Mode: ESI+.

{"id": "F1", "pepmass": 519.2930, "charge": "1+", "mz": [59.0496,97.0647,105.0698,107.0855,109.0642,125.0960,167.0703,173.0956,288.7025,519.2925], "relInt": [83,75,89,107,72,115,84,74,77,999], "assignment": ["C3H7O+","C6H9O+","C8H9+","C8H11+","C7H9O+","C8H13O+","C9H11O3+","C12H13O+","","C27H44NaO8+ precursor"]}
Assignment: C27H44NaO8+; most likely C27H44O8 as [M+Na]+. No structure assigned. A better scan would help confirm this. Confidence 0.71. Retention time: 3.6 min.
Possible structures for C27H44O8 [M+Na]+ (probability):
  muristerone a, CC(C)CCC(O)C(C)(O)C1CCC2(O)C3=CC(=O)C4(O)CC(O)C(O)CC4(C)C3C(O)CC12C 5%
  CC(C)(O)CCC(O)C(C)(O)C1CCC2(O)C3=CC(=O)C4(O)CC(O)C(O)CC4(C)C3CCC12C 5%
  Turkesterone, CC(C)(O)CCC(O)C(C)(O)C1CCC2(O)C3=CC(=O)C4CC(O)C(O)CC4(C)C3C(O)CC12C 4%
  something else 86%

{"id": "F2", "pepmass": 451.2663, "charge": "1+", "mz": [151.0740,225.1092,235.0946,251.1254,335.1829,349.1987,377.1927,393.2252,433.2577,451.2684], "relInt": [30,43,28,76,770,53,77,217,44,999], "assignment": ["","C10H18NaO4+","","C12H20NaO4+","C17H28NaO5+","C18H30NaO5+","C19H30NaO6+","C20H34NaO6+","","C23H40NaO7+ precursor"]}
Assignment: C23H40NaO7+; most likely C23H40O7 as [M+Na]+. No structure assigned. A better scan would help confirm this. Confidence 0.81. Retention time: 3.7 min.

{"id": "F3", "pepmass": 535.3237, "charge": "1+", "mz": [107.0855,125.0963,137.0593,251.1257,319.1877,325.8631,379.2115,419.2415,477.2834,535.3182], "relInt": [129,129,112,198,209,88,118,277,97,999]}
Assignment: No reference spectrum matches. Candidate ion formulas, none certain: C28H48NaO8+, score 0.50. If right, neutral C28H48O8, [M+Na]+. Assuming C28H48NaO8+: assigned ions: 419.2415 C22H36NaO6+, 379.2115 C21H31O6+, 319.1877 C17H28NaO4+, 251.1257 C12H20NaO4+, 137.0593 C8H9O2+, 125.0963 C8H13O+, 107.0855 C8H11+. Retention time: 3.7 min.

{"id": "F4", "pepmass": 337.1051, "charge": "1+", "mz": [59.0496,81.0699,93.0698,95.0856,107.0855,125.0960,197.0117,218.1069,319.1894,337.1050], "relInt": [87,117,107,76,101,134,103,123,93,999], "assignment": ["C3H7O+","C6H9+","C7H9+","C7H11+","C8H11+","C8H13O+","","","","C18H18NaO5+ precursor"]}
Assignment: Best ion formula, uncertain: C18H18NaO5+. A better scan would help confirm this. Confidence 0.79. Retention time: 3.8 min.

{"id": "F5", "pepmass": 467.2615, "charge": "1+", "mz": [93.0702,95.0856,107.0857,109.1010,123.0416,251.1250,265.1437,293.1345,309.1681,467.2617], "relInt": [88,83,84,101,322,999,86,114,76,594], "assignment": ["C7H9+","C7H11+","C8H11+","C8H13+","C5H8NaO2+","C12H20NaO4+","C15H21O4+","","C15H26NaO5+","C23H40NaO8+ precursor"]}
Assignment: C23H40NaO8+; most likely C23H40O8 as [M+Na]+. No structure assigned. Confidence 0.79. Retention time: 3.8 min.

{"id": "F6", "pepmass": 579.3505, "charge": "1+", "mz": [193.1205,279.1559,363.2152,377.2323,379.2115,419.2434,437.2526,463.2682,521.3126,579.3513], "relInt": [74,73,122,78,120,97,227,330,113,999], "assignment": ["C10H18NaO2+","C14H24NaO4+","C19H32NaO5+","C22H33O5+","C21H31O6+","","C24H37O7+","","","C30H52NaO9+ precursor"]}
Assignment: Best ion formula, uncertain: C30H52NaO9+. Confidence 0.66. Retention time: 4.0 min.

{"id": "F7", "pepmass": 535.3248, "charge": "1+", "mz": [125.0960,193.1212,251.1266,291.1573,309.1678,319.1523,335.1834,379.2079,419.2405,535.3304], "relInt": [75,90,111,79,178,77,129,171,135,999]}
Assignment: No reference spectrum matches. No confident formula. By mass alone: 125.0960 C8H13O+. Retention time: 4.0 min.

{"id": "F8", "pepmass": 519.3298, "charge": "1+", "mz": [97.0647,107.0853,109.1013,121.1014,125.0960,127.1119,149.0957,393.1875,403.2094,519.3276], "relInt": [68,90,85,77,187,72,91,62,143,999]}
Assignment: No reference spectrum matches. No confident formula. By mass alone: 149.0957 C10H13O+, 127.1119 C8H15O+, 125.0960 C8H13O+, 121.1014 C9H13+, 109.1013 C8H13+, 107.0853 C8H11+, 97.0647 C6H9O+. Retention time: 4.0 min.

{"id": "F9", "pepmass": 399.2370, "charge": "1+", "mz": [67.0546,81.0700,83.0856,97.1012,109.1012,125.0961,173.1173,189.1120,227.1277,399.2384], "relInt": [703,153,253,692,999,820,285,584,227,600], "assignment": ["C5H7+","C6H9+","C6H11+","C7H13+","C8H13+","C8H13O+","C9H17O3+","C9H17O4+","C12H19O4+","C21H35O7+ precursor"]}
Assignment: C21H35O7+; most likely C21H34O7 as [M+H]+. No structure assigned. Confidence 0.72. Retention time: 4.2 min.

{"id": "F10", "pepmass": 790.5874, "charge": "1+", "mz": [57.0704,71.0858,73.0651,85.1013,87.0441,89.0598,117.0910,131.0704,133.0859,177.1119], "relInt": [144,131,44,80,121,999,52,49,599,172], "assignment": ["C4H9+","C5H11+","C4H9O+","C6H13+","C4H7O2+","C4H9O2+","C6H13O2+","C6H11O3+","C6H13O3+","C8H17O4+"]}
Assignment: Best ion formula, uncertain: C39H84NO14+. Confidence 0.58. Retention time: 6.0 min.
Possible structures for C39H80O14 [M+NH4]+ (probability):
  CCCCCCCCCCCCCOCCOCCOCCOCCOCCOCCOCCOCCOCCOCCOCCOCCOCCO 47%
  something else 53%

{"id": "F11", "pepmass": 658.5095, "charge": "1+", "mz": [57.0704,71.0858,73.0651,85.1013,87.0442,89.0597,117.0910,131.0699,133.0859,177.1120], "relInt": [263,279,45,186,95,999,63,35,570,145], "assignment": ["C4H9+","C5H11+","C4H9O+","C6H13+","C4H7O2+","C4H9O2+","C6H13O2+","","C6H13O3+","C8H17O4+"]}
Assignment: [M+NH4]+ of C33H68O11; a weak lead is C13-Alcohol-10-ethoxylate, CCCCCCCCCCCCCOCCOCCOCCOCCOCCOCCOCCOCCOCCOCCO or something close to it. Confidence 0.52. Retention time: 6.0 min.
Possible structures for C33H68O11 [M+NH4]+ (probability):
  C13-Alcohol-10-ethoxylate, CCCCCCCCCCCCCOCCOCCOCCOCCOCCOCCOCCOCCOCCOCCO 38%
  CC(C)CCCCCCCCCCOCCOCCOCCOCCOCCOCCOCCOCCOCCOCCO 4%
  something else 58%

{"id": "F12", "pepmass": 526.4305, "charge": "1+", "mz": [57.0704,71.0858,73.0650,85.1013,87.0442,89.0598,133.0859,177.1120,327.2015,509.4061], "relInt": [233,291,32,193,40,999,644,155,163,49], "assignment": ["C4H9+","C5H11+","","C6H13+","C4H7O2+","","","","C14H31O8+","C27H57O8+"]}
Assignment: [M+NH4]+ of C27H56O8; a weak lead is CCCCCCCCCCCCCOCCOCCOCCOCCOCCOCCOCCO or something close to it. Confidence 0.70. Retention time: 6.0 min.
Possible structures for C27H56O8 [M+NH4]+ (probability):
  CCCCCCCCCCCCCOCCOCCOCCOCCOCCOCCOCCO 70%
  CC(C)CCCCCCCCCCOCCOCCOCCOCCOCCOCCOCCO 4%
  something else 26%

{"id": "F13", "pepmass": 570.4571, "charge": "1+", "mz": [57.0704,71.0858,73.0650,85.1012,87.0441,89.0597,117.0910,133.0859,177.1121,371.2279], "relInt": [243,255,45,178,51,999,44,557,186,79], "assignment": ["C4H9+","C5H11+","C4H9O+","C6H13+","C4H7O2+","C4H9O2+","C6H13O2+","C6H13O3+","C8H17O4+","C16H35O9+"]}
Assignment: [M+NH4]+ of C29H60O9; a weak lead is CCCCCCCCCCCCCOCCOCCOCCOCCOCCOCCOCCOCCO or something close to it. Confidence 0.52. Retention time: 6.0 min.
Possible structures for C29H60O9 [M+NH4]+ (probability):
  CCCCCCCCCCCCCOCCOCCOCCOCCOCCOCCOCCOCCO 41%
  CC(C)CCCCCCCCCCOCCOCCOCCOCCOCCOCCOCCOCCO 10%
  something else 49%

{"id": "F14", "pepmass": 333.2998, "charge": "1+", "mz": [57.0704,69.0702,71.0859,85.1013,89.0598,107.0703,133.0859,151.0966], "relInt": [401,37,394,229,999,65,192,336], "assignment": ["C4H9+","","C5H11+","C6H13+","","C4H11O3+","","C6H15O4+"]}
Assignment: [M+H]+ of C19H40O4; a weak lead is 2-[2-(2-tridecoxyethoxy)ethoxy]ethanol, CCCCCCCCCCCCCOCCOCCOCCO or something close to it. Class: Organooxygen compounds. Confidence 0.65. Retention time: 6.1 min.
Possible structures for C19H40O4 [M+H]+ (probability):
  2-[2-(2-tridecoxyethoxy)ethoxy]ethanol, CCCCCCCCCCCCCOCCOCCOCCO 65%
  2-[2-[2-(11-methyldodecoxy)ethoxy]ethoxy]ethanol, CC(C)CCCCCCCCCCOCCOCCOCCO 4%
  something else 31%

{"id": "F15", "pepmass": 804.6044, "charge": "1+", "mz": [73.0650,83.0737,87.0442,89.0598,107.0703,131.0703,133.0858,177.1121], "relInt": [32,31,126,999,41,63,506,172], "assignment": ["","","C4H7O2+","C4H9O2+","C4H11O3+","C6H11O3+","C6H13O3+","C8H17O4+"]}
Assignment: C40H86NO14+; most likely C40H82O14 as [M+NH4]+. No structure assigned. A better scan would help confirm this. Confidence 0.85. Retention time: 6.2 min.
Possible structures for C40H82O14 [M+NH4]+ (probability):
  CCCCCCCCCCCCCCOCCOCCOCCOCCOCCOCCOCCOCCOCCOCCOCCOCCOCCO 40%
  something else 60%

{"id": "F16", "pepmass": 760.5779, "charge": "1+", "mz": [71.0861,87.0440,89.0597,133.0859,177.1121,419.0259,463.5023,626.8330], "relInt": [40,98,999,631,147,30,32,31], "assignment": ["C5H11+","C4H7O2+","C4H9O2+","C6H13O3+","C8H17O4+","","",""]}
Assignment: [M+NH4]+ of C38H78O13; a weak lead is CCCCCCCCCCCCCCOCCOCCOCCOCCOCCOCCOCCOCCOCCOCCOCCOCCO or something close to it. Confidence 0.64. Retention time: 6.2 min.
Possible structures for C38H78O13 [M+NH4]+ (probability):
  CCCCCCCCCCCCCCOCCOCCOCCOCCOCCOCCOCCOCCOCCOCCOCCOCCO 64%
  something else 36%

{"id": "F17", "pepmass": 716.5519, "charge": "1+", "mz": [57.0704,73.0650,85.1013,87.0441,89.0598,133.0859,177.1118,503.3105,648.8638,711.9545], "relInt": [62,32,32,114,999,575,140,62,36,33], "assignment": ["C4H9+","","","C4H7O2+","C4H9O2+","C6H13O3+","C8H17O4+","","",""]}
Assignment: C36H78NO12+; most likely C36H74O12 as [M+NH4]+. No structure assigned. Confidence 0.75. Retention time: 6.3 min.
Possible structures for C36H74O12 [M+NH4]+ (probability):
  CCCCCCCCCCCCCCOCCOCCOCCOCCOCCOCCOCCOCCOCCOCCOCCO 46%
  something else 54%

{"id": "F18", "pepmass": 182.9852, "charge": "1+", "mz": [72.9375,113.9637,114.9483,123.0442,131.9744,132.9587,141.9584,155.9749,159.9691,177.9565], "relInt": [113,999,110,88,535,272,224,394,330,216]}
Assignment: Reads as inorganic or metal-containing ion. Confidence 0.80. Retention time: 10.5 min.

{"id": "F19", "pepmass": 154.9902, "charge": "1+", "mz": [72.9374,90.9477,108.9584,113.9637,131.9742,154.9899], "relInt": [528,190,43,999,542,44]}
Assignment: Reads as inorganic or metal-containing ion. Confidence 0.80. Retention time: 10.5 min.

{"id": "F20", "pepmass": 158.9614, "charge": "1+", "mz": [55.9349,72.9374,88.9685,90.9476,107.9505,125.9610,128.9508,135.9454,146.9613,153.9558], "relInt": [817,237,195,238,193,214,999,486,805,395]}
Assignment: Reads as inorganic or metal-containing ion. Confidence 0.80. Retention time: 10.6 min.

{"id": "F21", "pepmass": 194.1176, "charge": "1+", "mz": [58.0656,107.0491,113.9640,135.0440,170.9138,188.9244,194.1174], "relInt": [165,32,20,530,28,100,999], "assignment": ["C3H8N+","C7H7O+","","C8H7O2+","","","C11H16NO2+ precursor"]}
Assignment: C11H16NO2+; most likely C11H16NO2 as [M]+. No structure assigned. Confidence 0.84. Retention time: 10.6 min.
Possible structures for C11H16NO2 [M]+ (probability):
  (4-carboxyphenyl)methyl-trimethylazanium, C[N+](C)(C)Cc1ccc(C(=O)O)cc1 58%
  (3-carboxyphenyl)methyl-trimethylazanium, C[N+](C)(C)Cc1cccc(C(=O)O)c1 3%
  something else 39%

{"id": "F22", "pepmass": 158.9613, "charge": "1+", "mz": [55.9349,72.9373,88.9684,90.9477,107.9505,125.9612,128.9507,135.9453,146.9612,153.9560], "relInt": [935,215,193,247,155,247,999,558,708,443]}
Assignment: Reads as inorganic or metal-containing ion. Confidence 0.80. Retention time: 10.8 min.

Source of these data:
Species: Homo sapiens
Mass spectrometer: Q Exactive
Sample: treatment: bacteriophage therapy with antibiotics; clinical group: Staphylococcus aureus device infection; extract: ethanol-water (1:1); method: C18 reverse phase, positive ESI, Q Exactive; material: nasal cavity swab; time: day 1
Dataset: Bacteriophage
